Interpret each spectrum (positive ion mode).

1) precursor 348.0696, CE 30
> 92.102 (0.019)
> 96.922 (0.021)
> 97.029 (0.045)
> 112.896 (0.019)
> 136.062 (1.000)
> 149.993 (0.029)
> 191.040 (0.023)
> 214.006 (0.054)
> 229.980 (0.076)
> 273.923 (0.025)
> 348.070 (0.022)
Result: [M+H]+ of C10H14N5O7P; best candidate, uncertain: adenosine 5'-monophosphate, Nc1ncnc2c1ncn2C1OC(COP(=O)(O)O)C(O)C1O. Observed at 14 s.
Possible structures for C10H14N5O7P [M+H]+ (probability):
adenosine 5'-monophosphate, Nc1ncnc2c1ncn2C1OC(COP(=O)(O)O)C(O)C1O 0.61
2'-Adenylic acid, Nc1ncnc2c1ncn2C1OC(CO)C(O)C1OP(=O)(O)O 0.03
something else 0.36

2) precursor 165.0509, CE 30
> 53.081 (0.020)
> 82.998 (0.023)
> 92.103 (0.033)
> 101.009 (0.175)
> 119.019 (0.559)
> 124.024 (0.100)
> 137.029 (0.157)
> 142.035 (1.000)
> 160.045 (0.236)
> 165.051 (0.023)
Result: Probably not a sample metabolite as such: magnesium adduct ion, MgC6H9N2O2+. Observed at 10 s.

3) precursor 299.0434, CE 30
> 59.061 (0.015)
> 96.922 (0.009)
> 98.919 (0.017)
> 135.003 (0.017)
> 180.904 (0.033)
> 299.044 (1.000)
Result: Composition C8H17KN2NaO4S+; not identified further. Another ion of the same compound would help confirm this. Observed at 16 s.

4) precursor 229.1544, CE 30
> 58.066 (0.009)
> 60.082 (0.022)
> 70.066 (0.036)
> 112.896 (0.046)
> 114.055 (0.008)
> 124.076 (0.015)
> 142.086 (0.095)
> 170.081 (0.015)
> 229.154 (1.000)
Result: Mass differences fit C3H9N to 170.081. [M]+ of C11H21N2O3; best candidate, uncertain: Tmap, CC(C(=O)N1CCCC1C(=O)[O-])[N+](C)(C)C. Observed at 15 s.
Possible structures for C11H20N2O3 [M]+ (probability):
Tmap, CC(C(=O)N1CCCC1C(=O)[O-])[N+](C)(C)C 0.69
something else 0.31

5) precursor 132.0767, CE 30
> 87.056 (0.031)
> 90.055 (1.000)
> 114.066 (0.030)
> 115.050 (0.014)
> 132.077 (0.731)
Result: [M+H]+ of C4H9N3O2, probably Creatine, CN(CC(=O)O)C(=N)N. Likely class: Carboxylic acids and derivatives. Observed at 15 s.
Possible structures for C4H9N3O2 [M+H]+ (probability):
Creatine, CN(CC(=O)O)C(=N)N 0.86
something else 0.14

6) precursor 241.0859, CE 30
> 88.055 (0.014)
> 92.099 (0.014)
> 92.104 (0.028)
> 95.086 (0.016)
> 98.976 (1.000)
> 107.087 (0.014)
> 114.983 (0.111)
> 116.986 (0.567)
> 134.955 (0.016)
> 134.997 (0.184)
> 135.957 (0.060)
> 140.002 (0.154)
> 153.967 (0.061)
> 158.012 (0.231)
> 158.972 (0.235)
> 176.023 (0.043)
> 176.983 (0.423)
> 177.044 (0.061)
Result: Probably not a sample metabolite as such: calcium adduct ion, CaC9H17N2O3+. The spectrum may be mixed. Observed at 11 s.

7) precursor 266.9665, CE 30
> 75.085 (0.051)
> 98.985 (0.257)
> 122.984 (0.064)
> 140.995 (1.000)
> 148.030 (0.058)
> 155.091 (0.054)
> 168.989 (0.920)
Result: Mass differences fit H3PO4 to 168.989. Peaks explained: 168.989 C3H6O6P+, 140.995 C2H6O5P+. [M+H]+ of C3H8O10P2; best candidate, uncertain: 2,3-Bisphosphoglyceric acid, O=C(O)C(COP(=O)(O)O)OP(=O)(O)O. Observed at 10 s.
Possible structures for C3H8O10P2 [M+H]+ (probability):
2,3-Bisphosphoglyceric acid, O=C(O)C(COP(=O)(O)O)OP(=O)(O)O 0.58
1,3-Bisphosphoglyceric acid, O=C(OP(=O)(O)O)C(O)COP(=O)(O)O 0.09
(1,2-dihydroxy-3-oxo-3-phosphonooxypropyl)phosphonic acid, O=C(OP(=O)(O)O)C(O)C(O)P(=O)(O)O 0.03
something else 0.30

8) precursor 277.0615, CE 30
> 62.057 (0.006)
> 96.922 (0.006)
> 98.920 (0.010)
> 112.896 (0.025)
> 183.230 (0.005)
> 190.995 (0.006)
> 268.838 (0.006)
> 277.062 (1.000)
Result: Composition C8H18KN2O4S+; not identified further. Another ion of the same compound would help confirm this. Observed at 14 s.

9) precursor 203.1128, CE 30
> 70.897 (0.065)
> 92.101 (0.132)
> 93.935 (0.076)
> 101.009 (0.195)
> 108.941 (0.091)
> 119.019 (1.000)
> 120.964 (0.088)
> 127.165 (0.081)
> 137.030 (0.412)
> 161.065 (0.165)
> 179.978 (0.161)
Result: Probably not a sample metabolite as such: magnesium adduct ion, MgC8H19O4+. Observed at 12 s.

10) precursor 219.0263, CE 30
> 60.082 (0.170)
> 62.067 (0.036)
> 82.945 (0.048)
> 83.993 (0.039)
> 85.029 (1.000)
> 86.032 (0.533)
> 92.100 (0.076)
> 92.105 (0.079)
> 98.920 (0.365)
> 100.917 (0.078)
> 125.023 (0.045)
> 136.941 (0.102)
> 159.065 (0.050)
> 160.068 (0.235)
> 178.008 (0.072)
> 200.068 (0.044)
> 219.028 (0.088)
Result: No confident formula. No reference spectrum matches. Observed at 15 s.

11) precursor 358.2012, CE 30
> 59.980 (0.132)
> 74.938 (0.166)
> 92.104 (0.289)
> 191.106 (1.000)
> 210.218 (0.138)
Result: Composition C21H28NO4+; not identified further. This scan alone may not settle the call. Observed at 10 s.
Possible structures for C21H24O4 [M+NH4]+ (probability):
Bisphenol A diglycidyl ether, CC(C)(c1ccc(OCC2CO2)cc1)c1ccc(OCC2CO2)cc1 0.39
something else 0.61

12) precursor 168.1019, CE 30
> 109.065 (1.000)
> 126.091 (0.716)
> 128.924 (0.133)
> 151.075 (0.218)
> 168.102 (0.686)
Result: Mass differences fit NH3 to 151.075, C2H2O to 126.091. Fragment formulas: 126.091 C7H12NO+, 109.065 C7H9O+. Ion C9H14NO2+, likely [M+H]+ of C9H13NO2; structure open. Observed at 9 s.
Possible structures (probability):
Azaspirodecanedione, O=C1CC2(CCCC2)CC(=O)N1 as [M+H]+ 0.29
p-Tolyl acetate, CC(=O)Oc1ccc(C)cc1 as [M+NH4]+ 0.12
o-Tolyl acetate, CC(=O)Oc1ccccc1C as [M+NH4]+ 0.04
something else 0.55

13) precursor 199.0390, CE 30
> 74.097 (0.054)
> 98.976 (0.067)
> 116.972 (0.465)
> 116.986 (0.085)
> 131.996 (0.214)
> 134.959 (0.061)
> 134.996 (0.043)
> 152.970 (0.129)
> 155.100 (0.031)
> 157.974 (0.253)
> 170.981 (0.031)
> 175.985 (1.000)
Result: Likely inorganic or metal-containing ion. The spectrum may be mixed. Observed at 10 s.

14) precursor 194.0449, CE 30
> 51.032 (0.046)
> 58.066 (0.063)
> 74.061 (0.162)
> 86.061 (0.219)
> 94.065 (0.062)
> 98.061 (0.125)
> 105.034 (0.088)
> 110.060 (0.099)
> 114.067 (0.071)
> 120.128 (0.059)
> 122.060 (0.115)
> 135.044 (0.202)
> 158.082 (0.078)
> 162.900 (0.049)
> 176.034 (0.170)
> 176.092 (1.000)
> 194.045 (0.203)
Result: Mass differences fit H2O to 176.034. No confident formula. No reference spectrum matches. Observed at 13 s.

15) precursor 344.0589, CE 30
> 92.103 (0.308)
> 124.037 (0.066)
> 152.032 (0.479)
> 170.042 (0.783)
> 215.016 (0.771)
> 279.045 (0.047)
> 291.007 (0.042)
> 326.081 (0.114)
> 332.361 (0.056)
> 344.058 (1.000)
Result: Ion C11H15NNaO10+, likely [M+Na]+ of C11H15NO10; structure open. This scan alone may not settle the call. Observed at 12 s.
Possible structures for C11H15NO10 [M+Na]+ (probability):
NC(CCC(=O)OC(CC(=O)O)(CC(=O)O)C(=O)O)C(=O)O 0.08
NC(CCC(=O)O)C(=O)OC(CC(=O)O)(CC(=O)O)C(=O)O 0.06
O=C(O)CCC(NC(=O)C(O)(CC(=O)O)CC(=O)O)C(=O)O 0.06
O=C(O)CCC(NC(=O)CC(O)(CC(=O)O)C(=O)O)C(=O)O 0.06
NC(CCC(=O)O)C(=O)OC(=O)CC(O)(CC(=O)O)C(=O)O 0.03
something else 0.71

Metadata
Source: Homo sapiens
Instrument: Thermo Q Exactive Orbitrap
Extract: MeOH:MeCN:H2O (5:3:2)
Material: cultured CD34+-derived reticulocytes
Method: lipidomics, positive mode
Title: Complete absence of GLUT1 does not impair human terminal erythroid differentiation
